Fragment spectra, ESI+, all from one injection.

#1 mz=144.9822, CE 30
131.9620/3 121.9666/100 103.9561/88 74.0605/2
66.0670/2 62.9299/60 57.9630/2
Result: Likely inorganic or metal-containing ion. Estimated probability 0.80. Observed at 560 s.

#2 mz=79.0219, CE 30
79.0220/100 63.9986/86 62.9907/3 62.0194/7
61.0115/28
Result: Best ion formula, uncertain: C2H7OS+. Estimated probability 0.90. Observed at 560 s.
Structure candidates for C2H6OS [M+H]+, most likely first: 0.41 Dimethyl sulfoxide, C[S+](C)[O-]; 0.04 2-Mercaptoethanol, OCCS; 0.55 other
Peaks: 61.0115 = C2H5S+ loss of H2O; 79.0220 = precursor

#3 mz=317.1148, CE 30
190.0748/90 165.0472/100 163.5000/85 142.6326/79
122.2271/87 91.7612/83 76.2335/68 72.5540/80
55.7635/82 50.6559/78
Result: Composition C16H22KO4+; not identified further. Another ion of the same compound would help confirm this. Some main peaks are unassigned, so the spectrum may be mixed. Observed at 562 s.

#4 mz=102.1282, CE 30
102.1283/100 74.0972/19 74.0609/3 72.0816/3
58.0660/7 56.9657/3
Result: Ion C6H16N+, likely [M+H]+ of C6H15N; structure open. Likely class: Organonitrogen compounds. Estimated probability 0.75. Observed at 563 s.
Structure candidates for C6H15N [M+H]+, most likely first: 0.41 Triethylamine, CCN(CC)CC; 0.22 hexylamine, CCCCCCN; 0.37 other
Peaks: 58.0660 = C3H8N+ loss of C3H8; 72.0816 = C4H10N+ loss of C2H6; 74.0972 = C4H12N+ loss of C2H4; 102.1283 = precursor

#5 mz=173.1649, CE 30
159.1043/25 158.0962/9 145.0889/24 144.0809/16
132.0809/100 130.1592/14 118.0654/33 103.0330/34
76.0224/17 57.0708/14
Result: Best ion formula, uncertain: C9H21N2O+. The call may need more than this one scan. Some main peaks are unassigned, so the spectrum may be mixed. The spectrum may be mixed. Observed at 565 s.

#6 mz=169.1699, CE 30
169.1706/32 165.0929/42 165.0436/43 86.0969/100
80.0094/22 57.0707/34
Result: Ion C10H21N2+, likely [M+H]+ of C10H20N2; structure open. Estimated probability 0.71. Observed at 566 s.
Structure candidates for C10H20N2 [M+H]+, most likely first: 0.26 4-Piperidinopiperidine, C1CCN(C2CCNCC2)CC1; 0.06 3-methyl-2-[[methyl(propyl)amino]methyl]butanenitrile, CCCN(C)CC(C#N)C(C)C; 0.04 2-[(butan-2-ylamino)methyl]-3-methylbutanenitrile, CCC(C)NCC(C#N)C(C)C; 0.64 other
Peaks: 57.0707 = C4H9+; 86.0969 = C5H12N+ loss of C5H9N; 169.1706 = precursor

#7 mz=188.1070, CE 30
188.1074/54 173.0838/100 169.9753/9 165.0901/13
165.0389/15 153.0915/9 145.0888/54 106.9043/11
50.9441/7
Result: Composition C12H14NO+; not identified further. This scan alone may not settle the call. Estimated probability 0.95. Observed at 566 s.
Peaks: 145.0888 = C10H11N+•; 173.0838 = C11H11NO+•; 188.1074 = precursor

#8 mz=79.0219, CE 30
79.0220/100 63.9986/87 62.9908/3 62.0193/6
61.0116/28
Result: Best ion formula, uncertain: C2H7OS+. Estimated probability 0.90. Observed at 567 s.
Structure candidates for C2H6OS [M+H]+, most likely first: 0.41 Dimethyl sulfoxide, C[S+](C)[O-]; 0.04 2-Mercaptoethanol, OCCS; 0.55 other
Peaks: 61.0116 = C2H5S+ loss of H2O; 79.0220 = precursor

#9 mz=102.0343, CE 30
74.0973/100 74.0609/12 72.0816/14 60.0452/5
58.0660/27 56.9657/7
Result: Unassigned. The spectrum may be mixed. Observed at 568 s.

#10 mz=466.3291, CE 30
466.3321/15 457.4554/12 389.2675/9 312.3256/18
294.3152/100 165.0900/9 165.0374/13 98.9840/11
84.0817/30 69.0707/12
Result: Composition C23H49NO6P+; not identified further. This scan alone may not settle the call. Observed at 569 s.

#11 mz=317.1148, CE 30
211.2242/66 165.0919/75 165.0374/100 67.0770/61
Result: Composition C16H22KO4+; not identified further. Another ion of the same compound would help confirm this. Some main peaks are unassigned, so the spectrum may be mixed. Observed at 570 s.

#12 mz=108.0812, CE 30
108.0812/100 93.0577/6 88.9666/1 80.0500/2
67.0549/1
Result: Ion C7H10N+, likely [M+H]+ of C7H9N; structure open. Estimated probability 0.88. Observed at 571 s.
Structure candidates for C7H9N [M+H]+, most likely first: 0.37 3-ethylpyridine, CCc1cccnc1; 0.06 N-Methylaniline, CNc1ccccc1; 0.05 4-Methylaniline, Cc1ccc(N)cc1; 0.52 other
Peaks: 67.0549 = C5H7+ loss of C2H3N; 80.0500 = C5H6N+ loss of C2H4; 93.0577 = C6H7N+•; 108.0812 = precursor

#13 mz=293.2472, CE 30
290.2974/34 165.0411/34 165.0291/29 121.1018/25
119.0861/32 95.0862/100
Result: Best ion formula, uncertain: C19H33O2+. Estimated probability 0.73. Observed at 573 s.
Structure candidates for C19H32O2 [M+H]+, most likely first: 0.17 5alpha-Androstane-11beta,17beta-diol, CC12CC(O)C3C(CCC4CCCCC43C)C1CCC2O; 0.04 CC1CC2CC(O)CCC2C2CCC3(C)C(O)CCC3C12; 0.79 other
Peaks: 95.0862 = C7H11+; 119.0861 = C9H11+; 121.1018 = C9H13+

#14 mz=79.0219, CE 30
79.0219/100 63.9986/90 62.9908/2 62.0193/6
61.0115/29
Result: Best ion formula, uncertain: C2H7OS+. Estimated probability 0.90. Observed at 574 s.
Structure candidates for C2H6OS [M+H]+, most likely first: 0.41 Dimethyl sulfoxide, C[S+](C)[O-]; 0.04 2-Mercaptoethanol, OCCS; 0.55 other
Peaks: 61.0115 = C2H5S+ loss of H2O; 79.0219 = precursor

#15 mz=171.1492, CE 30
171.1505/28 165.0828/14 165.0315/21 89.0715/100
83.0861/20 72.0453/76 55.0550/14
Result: Ion C9H19N2O+, likely [M+H]+ of C9H18N2O; structure open. Estimated probability 0.89. Observed at 574 s.
Structure candidates for C9H18N2O [M+H]+, most likely first: 0.17 3-Cyclohexyl-1,1-dimethylurea, CN(C)C(=O)NC1CCCCC1; 0.83 other
Peaks: 55.0550 = C4H7+; 72.0453 = C3H6NO+ loss of C6H13N; 83.0861 = C6H11+ loss of C3H8N2O; 89.0715 = C3H9N2O+ loss of C6H10; 171.1505 = precursor

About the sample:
Organism or sample type: Homo sapiens
Acquired on: Thermo Q Exactive Orbitrap
This injection: treatment: normoxia (control); material: cultured cells; time: 24 h; method: positive mode, reversed phase; strain: 5637 bladder cancer cell line; sample source: 5637 cells
Study: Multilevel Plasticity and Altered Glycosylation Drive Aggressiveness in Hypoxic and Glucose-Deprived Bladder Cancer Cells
